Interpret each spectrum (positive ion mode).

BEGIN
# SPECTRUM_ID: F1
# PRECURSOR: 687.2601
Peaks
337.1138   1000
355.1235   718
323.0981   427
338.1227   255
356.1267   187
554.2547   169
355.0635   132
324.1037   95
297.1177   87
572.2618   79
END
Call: Tentative composition C34H40N4NaO10+. This ion alone may not settle the call. (p = 0.67). Observed at 227 s.

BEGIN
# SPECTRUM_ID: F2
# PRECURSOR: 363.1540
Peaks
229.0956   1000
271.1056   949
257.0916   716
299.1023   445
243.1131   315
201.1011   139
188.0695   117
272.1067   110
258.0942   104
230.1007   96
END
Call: Tentative composition C18H23N2O6+. (p = 0.67). Observed at 254 s.
Peak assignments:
299.1023 C16H15N2O4+
271.1056 C15H15N2O3+
257.0916 C14H13N2O3+
243.1131 C14H15N2O2+
229.0956 C13H13N2O2+
201.1011 C12H13N2O+
188.0695 C11H10NO2+

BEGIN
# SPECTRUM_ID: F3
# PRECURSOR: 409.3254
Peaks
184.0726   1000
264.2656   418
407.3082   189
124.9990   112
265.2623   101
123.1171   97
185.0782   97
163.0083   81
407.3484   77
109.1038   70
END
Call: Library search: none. No confident formula. Small ions: 123.1171 C9H15+. Observed at 474 s.

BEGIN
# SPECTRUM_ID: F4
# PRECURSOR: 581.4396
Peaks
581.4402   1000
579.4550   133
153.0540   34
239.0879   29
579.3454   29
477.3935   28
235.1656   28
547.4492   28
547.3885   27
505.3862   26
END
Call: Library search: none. No confident formula. Mass differences fit H2S to 547.4492. Observed at 538 s.

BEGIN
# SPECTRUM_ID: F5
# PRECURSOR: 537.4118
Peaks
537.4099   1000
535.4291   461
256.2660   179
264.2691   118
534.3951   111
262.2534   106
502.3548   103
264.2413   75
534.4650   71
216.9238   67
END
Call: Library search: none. No confident formula. Observed at 541 s.

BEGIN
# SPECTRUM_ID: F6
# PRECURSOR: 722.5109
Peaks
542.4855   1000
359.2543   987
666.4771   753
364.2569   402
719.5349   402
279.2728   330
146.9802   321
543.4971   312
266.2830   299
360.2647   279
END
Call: Composition C41H73NO7P+; not identified further. This scan alone may not settle the call. Observed at 546 s.

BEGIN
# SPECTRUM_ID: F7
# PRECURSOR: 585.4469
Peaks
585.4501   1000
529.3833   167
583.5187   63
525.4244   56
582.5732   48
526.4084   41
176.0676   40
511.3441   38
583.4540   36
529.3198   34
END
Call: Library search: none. No confident formula. Mass differences fit C4H8 to 529.3833, C2H4O2 to 525.4244. Observed at 582 s.

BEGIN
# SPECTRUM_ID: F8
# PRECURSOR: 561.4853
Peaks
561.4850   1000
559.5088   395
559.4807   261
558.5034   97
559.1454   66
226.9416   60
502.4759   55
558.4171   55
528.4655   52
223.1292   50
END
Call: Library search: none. No confident formula. Observed at 605 s.

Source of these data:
Source given for the study: animalia
Instrument: maXis
Preparation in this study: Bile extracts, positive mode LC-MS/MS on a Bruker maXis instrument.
Material: bile
Method: positive mode LC-MS/MS, maXis
Data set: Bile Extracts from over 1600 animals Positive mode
